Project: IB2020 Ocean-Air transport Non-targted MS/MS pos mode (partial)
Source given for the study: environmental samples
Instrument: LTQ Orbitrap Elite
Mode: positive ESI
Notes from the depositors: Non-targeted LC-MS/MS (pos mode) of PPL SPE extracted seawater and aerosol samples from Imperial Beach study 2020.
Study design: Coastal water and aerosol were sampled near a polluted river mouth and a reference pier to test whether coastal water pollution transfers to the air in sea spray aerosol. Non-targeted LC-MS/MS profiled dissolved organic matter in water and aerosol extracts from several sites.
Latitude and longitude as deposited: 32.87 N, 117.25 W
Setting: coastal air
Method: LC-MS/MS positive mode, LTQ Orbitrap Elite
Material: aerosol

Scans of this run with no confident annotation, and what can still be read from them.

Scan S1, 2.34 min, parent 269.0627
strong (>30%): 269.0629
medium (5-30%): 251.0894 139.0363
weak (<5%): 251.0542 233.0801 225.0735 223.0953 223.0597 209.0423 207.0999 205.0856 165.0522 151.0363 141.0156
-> Likely formula C10H14O7 ([M+Na]+, ion C10H14NaO7+).

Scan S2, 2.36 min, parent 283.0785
strong (>30%): 283.0787 [C11H16NaO7+ (precursor)]
medium (5-30%): 265.1038 265.0678 [C11H14NaO6+ (loss of H2O)] 193.0834 [C9H14NaO3+ (loss of C2H2O4)] 133.0856 [C6H13O3+ (loss of C5H3NaO4)] 89.0593 [C4H9O2+ (loss of C7H7NaO5)]
weak (<5%): 239.0881 [C10H16NaO5+ (loss of CO2)] 237.0738 223.0574 [C9H12NaO5+ (loss of C2H4O2)] 221.1141 221.0782 [C10H14NaO4+ (loss of CH2O3)] 195.0633 179.0677 [C8H12NaO3+ (loss of C3H4O4)] 171.1010 [C9H15O3+ (loss of C2HNaO4)]
-> Likely formula C11H16O7 ([M+Na]+, ion C11H16NaO7+).

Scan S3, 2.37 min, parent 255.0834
strong (>30%): 255.0834 [C10H16NaO6+ (precursor)]
medium (5-30%): 237.0730 [C10H14NaO5+ (loss of H2O)] 209.0795
weak (<5%): 237.1114 219.0986 219.0635 195.0648 [C10H11O4+ (loss of H5NaO2)] 193.0835 [C9H14NaO3+ (loss of CH2O3)] 191.0697 181.0844 [C10H13O3+ (loss of H3NaO3)] 181.0470 [C7H10NaO4+ (loss of C3H6O2)] 179.0686 167.0692 [C9H11O3+ (loss of CH5NaO3)] 163.0746 [C10H11O2+ (loss of H5NaO4)]
-> Ion formula probably C10H16NaO6+. This ion alone may not settle the call.

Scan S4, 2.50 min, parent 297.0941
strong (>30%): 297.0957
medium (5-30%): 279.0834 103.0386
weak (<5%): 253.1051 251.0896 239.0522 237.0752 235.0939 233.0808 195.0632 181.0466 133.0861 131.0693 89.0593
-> Losses from the precursor: H2O to 279.0834, CH2O2 to 251.0896. Tentative formulas, best first: C12H18NaO7+ 0.75. If right, neutral C12H18O7, [M+Na]+. Under C12H18NaO7+: fragment formulas: 279.0834 C12H16NaO6+, 239.0522 C9H12NaO6+, 237.0752 C12H13O5+, 235.0939 C11H16NaO4+, 181.0466 C7H10NaO4+, 133.0861 C6H13O3+, 131.0693 C6H11O3+, 103.0386 C4H7O3+, 89.0593 C4H9O2+.

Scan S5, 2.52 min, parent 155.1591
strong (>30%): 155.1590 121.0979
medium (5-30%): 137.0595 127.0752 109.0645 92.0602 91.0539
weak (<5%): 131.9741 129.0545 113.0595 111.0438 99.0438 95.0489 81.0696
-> No confident match or formula.

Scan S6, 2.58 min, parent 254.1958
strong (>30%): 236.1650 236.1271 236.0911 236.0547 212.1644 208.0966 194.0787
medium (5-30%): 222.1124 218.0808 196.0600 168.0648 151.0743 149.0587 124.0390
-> Ion formula probably C11H28NO5+. This scan alone may not settle the call.

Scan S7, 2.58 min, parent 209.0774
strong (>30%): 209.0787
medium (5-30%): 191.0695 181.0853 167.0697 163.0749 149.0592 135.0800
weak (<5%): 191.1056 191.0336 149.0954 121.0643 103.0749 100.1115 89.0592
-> Small ions: 103.0749 C5H11O2+, 89.0592 C4H9O2+. Possible markers: 89.0592 (polyethylene glycol unit).

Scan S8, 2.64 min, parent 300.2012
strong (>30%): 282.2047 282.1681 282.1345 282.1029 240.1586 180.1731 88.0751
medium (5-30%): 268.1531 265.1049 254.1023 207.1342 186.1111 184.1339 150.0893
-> Ion formula probably C12H30NO7+. This scan alone may not settle the call.

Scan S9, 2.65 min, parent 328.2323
strong (>30%): 283.1744 [C12H27O7+ (loss of C2H7N)] 177.1118 [C8H17O4+ (loss of C6H17NO3)] 133.0855 [C6H13O3+ (loss of C8H21NO4)] 89.0592 [C4H9O2+]
medium (5-30%): 310.0965 239.1476 [C10H23O6+ (loss of C4H11NO)] 195.1225 [C8H19O5+ (loss of C6H15NO2)] 151.0958 [C6H15O4+ (loss of C8H19NO3)] 107.0703 [C4H11O3+] 103.0387 [C4H7O3+]
weak (<5%): 310.1982 310.1636 310.1289 130.0854
-> Likely formula C14H30O7 ([M+NH4]+, ion C14H34NO7+). Class: Organooxygen compounds.
Ranked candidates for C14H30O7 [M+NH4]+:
  61% CCOCCOCCOCCOCCOCCOCCO
  39% none of these

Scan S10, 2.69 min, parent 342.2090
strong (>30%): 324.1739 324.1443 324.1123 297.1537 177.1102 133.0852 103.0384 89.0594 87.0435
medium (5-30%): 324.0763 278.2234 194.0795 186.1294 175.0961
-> Small ions: 133.0852 C6H13O3+, 103.0384 C4H7O3+, 89.0594 C4H9O2+, 87.0435 C4H7O2+. Possible markers: 133.0852 (polyethylene glycol unit), 89.0594 (polyethylene glycol unit).

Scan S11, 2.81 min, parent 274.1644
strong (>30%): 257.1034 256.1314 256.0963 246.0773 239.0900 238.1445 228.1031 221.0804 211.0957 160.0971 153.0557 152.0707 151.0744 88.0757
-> Ion formula probably C13H24NO5+.

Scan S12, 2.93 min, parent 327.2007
strong (>30%): 133.0857 [C6H13O3+ (loss of C8H18O5)] 89.0593 [C4H9O2+]
medium (5-30%): 309.0972 177.1118 [C8H17O4+ (loss of C6H14O4)] 107.0699 [C4H11O3+]
weak (<5%): 327.2039 [C14H31O8+ (precursor)] 309.1336 283.1742 265.1039 239.1492 151.0963 87.0435
-> Likely heptaethylene glycol, OCCOCCOCCOCCOCCOCCOCCO or a close isomer (C14H30O8, [M+H]+).
Ranked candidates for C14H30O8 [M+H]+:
  42% heptaethylene glycol, OCCOCCOCCOCCOCCOCCOCCO
  58% none of these

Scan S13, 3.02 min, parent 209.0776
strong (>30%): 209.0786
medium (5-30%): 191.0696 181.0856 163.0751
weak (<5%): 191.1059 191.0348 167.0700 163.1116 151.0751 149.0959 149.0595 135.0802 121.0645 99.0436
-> Small ions: 167.0700 C9H11O3+, 99.0436 C5H7O2+.

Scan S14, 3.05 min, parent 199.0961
strong (>30%): 199.0964 [C10H15O4+ (precursor)] 181.1218 181.0859 [C10H13O3+ (loss of H2O)] 163.0749 [C10H11O2+ (loss of 2 H2O)] 135.0801 [C9H11O+ (loss of CH2O2 + H2O)]
medium (5-30%): 193.0641 187.0547 171.0797 153.1264 153.0907 [C9H13O2+ (loss of CH2O2)] 139.0750 [C8H11O2+ (loss of C2H4O2)] 121.1007 [C9H13+ (loss of CH2O4)] 99.0439 [C5H7O2+ (loss of C5H8O2)] 93.0697 [C7H9+ (loss of C3H6O4)]
-> Likely formula C10H14O4 ([M+H]+, ion C10H15O4+).

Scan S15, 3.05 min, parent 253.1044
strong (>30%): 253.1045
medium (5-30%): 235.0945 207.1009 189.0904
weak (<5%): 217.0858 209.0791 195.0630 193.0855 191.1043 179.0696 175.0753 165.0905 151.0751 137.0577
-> Ion formula probably C11H18NaO5+. This spectrum alone may not be enough to confirm it.
